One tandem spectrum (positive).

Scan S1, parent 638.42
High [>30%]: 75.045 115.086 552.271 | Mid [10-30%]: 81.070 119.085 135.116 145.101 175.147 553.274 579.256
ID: By mass alone: 145.101 C11H13+, 119.085 C9H11+, 115.086 C5H11N2O+, 81.070 C6H9+, 75.045 C3H7O2+. It comes off at 17.9 min.

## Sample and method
Source: Nostoc punctiforme
Mass spectrometer: Q Exactive
Preparation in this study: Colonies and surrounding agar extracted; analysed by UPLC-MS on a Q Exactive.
Extract: agar surrounding colonies
Genotype: pks2 knockout
Strain: ATCC 29133 (PCC 73102)
Title: Nostoc punctiforme ATCC 29133
